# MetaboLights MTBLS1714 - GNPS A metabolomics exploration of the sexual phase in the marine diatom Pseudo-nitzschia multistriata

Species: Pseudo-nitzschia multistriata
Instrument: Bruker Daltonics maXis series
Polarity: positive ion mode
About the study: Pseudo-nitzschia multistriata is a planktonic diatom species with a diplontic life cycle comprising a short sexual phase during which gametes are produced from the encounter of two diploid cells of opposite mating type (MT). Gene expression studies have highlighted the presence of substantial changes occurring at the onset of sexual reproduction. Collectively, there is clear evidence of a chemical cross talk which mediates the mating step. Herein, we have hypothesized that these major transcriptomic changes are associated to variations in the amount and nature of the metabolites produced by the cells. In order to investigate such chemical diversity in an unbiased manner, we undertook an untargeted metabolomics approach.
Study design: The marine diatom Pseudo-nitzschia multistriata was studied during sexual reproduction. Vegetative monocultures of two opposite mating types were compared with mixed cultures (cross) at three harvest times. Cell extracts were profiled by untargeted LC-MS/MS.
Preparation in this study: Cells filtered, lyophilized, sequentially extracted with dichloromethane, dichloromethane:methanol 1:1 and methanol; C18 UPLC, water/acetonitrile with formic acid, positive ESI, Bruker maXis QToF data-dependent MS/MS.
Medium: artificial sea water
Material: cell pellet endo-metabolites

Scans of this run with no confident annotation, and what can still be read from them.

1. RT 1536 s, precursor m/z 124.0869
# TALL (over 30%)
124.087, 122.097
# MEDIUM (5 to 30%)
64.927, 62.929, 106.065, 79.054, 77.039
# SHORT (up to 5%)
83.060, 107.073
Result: Ion formula probably C6H10N3+. This spectrum alone may not be enough to confirm it.

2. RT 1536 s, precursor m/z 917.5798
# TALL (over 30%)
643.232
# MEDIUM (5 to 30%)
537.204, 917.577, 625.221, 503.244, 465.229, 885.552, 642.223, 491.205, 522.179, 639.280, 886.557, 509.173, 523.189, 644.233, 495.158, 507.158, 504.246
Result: Ion formula probably C56H77N4O7+. A better scan would help confirm this. Confidence 0.69.
Structure candidates for C56H76N4O7 [M+H]+, most likely first: C=Cc1c(C)c2cc3nc(c4c5nc(cc6[nH]c(cc1[nH]2)c(C)c6CC)C(C)=C5C(=O)OC4(OC)C(=O)OC)C(CCC(=O)OCC=C(C)CCCC(C)CCCC(C)CCCC(C)C)C3C (31%); C=Cc1c2[nH]c(c1C)C=C1N=C(C(=C(O)C(=O)OC)C3=NC(=CC4=NC(=C2)C(C)=C4CC)C(C)=C3C(=O)OC)C(CCC(=O)OCC=C(C)CCCC(C)CCCC(C)CCCC(C)C)C1C (3%); something else (66%)
Peak formulas, by exact mass: 917.577 C56H77N4O7+ (precursor); 886.557 C55H74N4O6+•; 885.552 C55H73N4O6+ loss of CH4O; 639.280 C36H39N4O7+; 537.204 C32H29N2O6+; 523.189 C31H27N2O6+; 522.179 C31H26N2O6+•; 509.173 C30H25N2O6+; 507.158 C30H23N2O6+

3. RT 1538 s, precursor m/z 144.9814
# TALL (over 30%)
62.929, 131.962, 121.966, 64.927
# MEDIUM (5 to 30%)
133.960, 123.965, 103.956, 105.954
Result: Reads as inorganic or metal-containing ion. Confidence 0.80.

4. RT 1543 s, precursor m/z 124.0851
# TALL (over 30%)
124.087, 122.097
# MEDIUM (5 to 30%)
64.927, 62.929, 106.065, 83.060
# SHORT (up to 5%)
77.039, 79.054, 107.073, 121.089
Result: By mass alone: 83.060 C4H7N2+, 79.054 C6H7+, 77.039 C6H5+. Formula: undetermined. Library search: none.

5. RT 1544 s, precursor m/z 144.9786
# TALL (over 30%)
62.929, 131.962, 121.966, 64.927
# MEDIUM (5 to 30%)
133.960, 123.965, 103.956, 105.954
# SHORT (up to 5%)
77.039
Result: Reads as inorganic or metal-containing ion. Confidence 0.80.

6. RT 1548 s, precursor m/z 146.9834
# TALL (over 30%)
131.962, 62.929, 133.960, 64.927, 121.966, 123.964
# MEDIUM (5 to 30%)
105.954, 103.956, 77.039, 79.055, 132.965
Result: Reads as inorganic or metal-containing ion. Confidence 0.80.

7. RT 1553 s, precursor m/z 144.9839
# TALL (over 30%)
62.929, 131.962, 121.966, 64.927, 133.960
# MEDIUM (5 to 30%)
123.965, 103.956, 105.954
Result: Reads as inorganic or metal-containing ion. Confidence 0.80.

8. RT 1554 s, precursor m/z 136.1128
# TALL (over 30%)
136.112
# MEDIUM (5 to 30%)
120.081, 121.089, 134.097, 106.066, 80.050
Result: Ion formula probably C9H14N+. Confidence 0.89.
Peak formulas, by exact mass: 136.112 C9H14N+ (precursor); 121.089 C8H11N+•; 120.081 C8H10N+ loss of CH4; 106.066 C7H8N+ loss of C2H6; 80.050 C5H6N+ loss of C4H8

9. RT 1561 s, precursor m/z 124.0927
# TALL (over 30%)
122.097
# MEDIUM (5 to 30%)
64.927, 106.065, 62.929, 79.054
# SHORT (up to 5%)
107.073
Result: Formula: undetermined. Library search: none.

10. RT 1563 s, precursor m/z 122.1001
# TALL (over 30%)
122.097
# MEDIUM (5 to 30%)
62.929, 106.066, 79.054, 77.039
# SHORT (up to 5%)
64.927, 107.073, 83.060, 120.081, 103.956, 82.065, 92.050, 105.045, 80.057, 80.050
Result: Formula: undetermined. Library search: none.

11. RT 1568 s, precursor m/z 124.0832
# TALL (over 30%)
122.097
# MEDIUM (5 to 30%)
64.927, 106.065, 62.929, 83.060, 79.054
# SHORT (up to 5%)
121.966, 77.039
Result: Formula: undetermined. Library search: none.

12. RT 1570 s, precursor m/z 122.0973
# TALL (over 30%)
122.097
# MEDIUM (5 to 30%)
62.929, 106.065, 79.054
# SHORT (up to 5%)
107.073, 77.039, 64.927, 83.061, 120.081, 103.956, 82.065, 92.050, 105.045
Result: Likely formula C8H11N ([M+H]+, ion C8H12N+). Class: Benzene and substituted derivatives. Confidence 0.90.
Structure candidates for C8H11N [M+H]+, most likely first: 2,5-Xylidine, Cc1ccc(C)c(N)c1 (17%); 3,5-Xylidine, Cc1cc(C)cc(N)c1 (11%); 2,3-Xylidine, Cc1cccc(N)c1C (9%); N,N-Dimethylaniline, CN(C)c1ccccc1 (8%); 2,4-Dimethylaniline, Cc1ccc(N)c(C)c1 (7%); something else (48%)
Peak formulas, by exact mass: 122.097 C8H12N+ (precursor); 107.073 C7H9N+•; 106.065 C7H8N+ loss of CH4; 92.050 C6H6N+ loss of C2H6; 82.065 C5H8N+ loss of C3H4; 79.054 C6H7+ loss of C2H5N; 77.039 C6H5+ loss of C2H7N

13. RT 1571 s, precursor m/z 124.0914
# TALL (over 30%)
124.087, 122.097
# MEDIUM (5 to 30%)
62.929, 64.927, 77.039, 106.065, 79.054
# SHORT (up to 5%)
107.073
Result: Formula: undetermined. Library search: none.

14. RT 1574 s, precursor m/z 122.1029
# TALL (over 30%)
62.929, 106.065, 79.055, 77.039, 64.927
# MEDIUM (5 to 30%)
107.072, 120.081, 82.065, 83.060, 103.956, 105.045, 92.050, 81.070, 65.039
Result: Formula: undetermined. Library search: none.

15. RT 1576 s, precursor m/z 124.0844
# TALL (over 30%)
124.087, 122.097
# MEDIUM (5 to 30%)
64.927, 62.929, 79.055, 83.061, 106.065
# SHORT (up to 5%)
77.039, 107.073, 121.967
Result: Formula: undetermined. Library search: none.

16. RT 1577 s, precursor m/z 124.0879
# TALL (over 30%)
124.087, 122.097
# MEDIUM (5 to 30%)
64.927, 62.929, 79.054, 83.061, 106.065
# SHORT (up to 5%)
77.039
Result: Ion formula probably C6H10N3+.

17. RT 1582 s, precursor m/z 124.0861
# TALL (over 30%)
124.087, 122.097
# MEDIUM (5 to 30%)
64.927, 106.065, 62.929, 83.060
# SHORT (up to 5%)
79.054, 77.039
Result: By mass alone: 83.060 C4H7N2+, 79.054 C6H7+. Formula: undetermined. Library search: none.

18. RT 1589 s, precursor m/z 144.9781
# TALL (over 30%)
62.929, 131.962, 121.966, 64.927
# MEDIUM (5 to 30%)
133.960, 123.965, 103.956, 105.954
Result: Reads as inorganic or metal-containing ion. Confidence 0.80.

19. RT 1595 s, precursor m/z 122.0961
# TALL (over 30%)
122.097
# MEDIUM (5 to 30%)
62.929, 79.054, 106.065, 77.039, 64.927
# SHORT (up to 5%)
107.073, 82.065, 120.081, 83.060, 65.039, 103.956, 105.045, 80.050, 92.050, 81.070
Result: Likely formula C8H11N ([M+H]+, ion C8H12N+). Class: Pyridines and derivatives. Confidence 0.94.
Structure candidates for C8H11N [M+H]+, most likely first: 2,4,6-Trimethylpyridine, Cc1cc(C)nc(C)c1 (21%); 2,3,6-trimethylpyridine, Cc1ccc(C)c(C)n1 (3%); something else (76%)
Peak formulas, by exact mass: 122.097 C8H12N+ (precursor); 107.073 C7H9N+•; 106.065 C7H8N+ loss of CH4; 92.050 C6H6N+ loss of C2H6; 82.065 C5H8N+ loss of C3H4; 81.070 C6H9+ loss of C2H3N; 80.050 C5H6N+ loss of C3H6; 79.054 C6H7+ loss of C2H5N; 77.039 C6H5+ loss of C2H7N; 65.039 C5H5+ loss of C3H7N

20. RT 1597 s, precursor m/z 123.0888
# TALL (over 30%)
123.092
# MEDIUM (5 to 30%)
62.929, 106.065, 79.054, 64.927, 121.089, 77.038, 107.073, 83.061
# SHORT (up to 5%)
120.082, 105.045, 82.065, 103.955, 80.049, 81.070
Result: Formula: undetermined. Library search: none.

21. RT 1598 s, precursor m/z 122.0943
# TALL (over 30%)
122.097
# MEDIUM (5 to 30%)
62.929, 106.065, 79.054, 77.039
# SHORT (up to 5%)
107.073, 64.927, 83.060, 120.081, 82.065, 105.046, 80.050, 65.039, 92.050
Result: Likely formula C8H11N ([M+H]+, ion C8H12N+). Confidence 0.90.
Structure candidates for C8H11N [M+H]+, most likely first: 2,5-Xylidine, Cc1ccc(C)c(N)c1 (20%); 2,3-Xylidine, Cc1cccc(N)c1C (11%); 2,4-Dimethylaniline, Cc1ccc(N)c(C)c1 (7%); N,N-Dimethylaniline, CN(C)c1ccccc1 (7%); 3,5-Xylidine, Cc1cc(C)cc(N)c1 (6%); something else (49%)
Peak formulas, by exact mass: 122.097 C8H12N+ (precursor); 107.073 C7H9N+•; 106.065 C7H8N+ loss of CH4; 92.050 C6H6N+ loss of C2H6; 82.065 C5H8N+ loss of C3H4; 80.050 C5H6N+ loss of C3H6; 79.054 C6H7+ loss of C2H5N; 77.039 C6H5+ loss of C2H7N; 65.039 C5H5+ loss of C3H7N

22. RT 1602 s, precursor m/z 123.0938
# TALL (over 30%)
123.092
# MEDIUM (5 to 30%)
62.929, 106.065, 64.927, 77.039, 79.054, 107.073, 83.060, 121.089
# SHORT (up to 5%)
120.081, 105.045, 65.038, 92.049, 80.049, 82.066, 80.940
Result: Likely formula C7H10N2 ([M+H]+, ion C7H11N2+). Confidence 0.88.
Structure candidates for C7H10N2 [M+H]+, most likely first: 2,6-diaminotoluene, Cc1c(N)cccc1N (11%); 2,3-Diaminotoluene, Cc1cccc(N)c1N (11%); 3,4-Diaminotoluene, Cc1ccc(N)c(N)c1 (7%); 2,4-Diaminotoluene, Cc1ccc(N)cc1N (4%); something else (67%)
Peak formulas, by exact mass: 107.073 C7H9N+•; 106.065 C7H8N+ loss of NH3; 92.049 C6H6N+ loss of CH5N; 83.060 C4H7N2+ loss of C3H4; 82.066 C5H8N+ loss of C2H3N; 80.049 C5H6N+ loss of C2H5N; 79.054 C6H7+ loss of CH4N2; 77.039 C6H5+ loss of CH6N2; 65.038 C5H5+ loss of C2H6N2

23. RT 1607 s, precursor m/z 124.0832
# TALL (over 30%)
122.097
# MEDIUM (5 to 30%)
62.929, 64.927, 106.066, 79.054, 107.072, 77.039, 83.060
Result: Formula: undetermined. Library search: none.

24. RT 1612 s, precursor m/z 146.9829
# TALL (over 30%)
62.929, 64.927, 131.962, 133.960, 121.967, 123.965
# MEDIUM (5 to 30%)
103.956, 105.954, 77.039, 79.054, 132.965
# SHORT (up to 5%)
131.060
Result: Reads as inorganic or metal-containing ion. Confidence 0.80.

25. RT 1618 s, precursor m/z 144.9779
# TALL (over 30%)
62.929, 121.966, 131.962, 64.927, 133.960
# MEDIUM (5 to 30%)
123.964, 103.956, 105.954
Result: Reads as inorganic or metal-containing ion. Confidence 0.80.
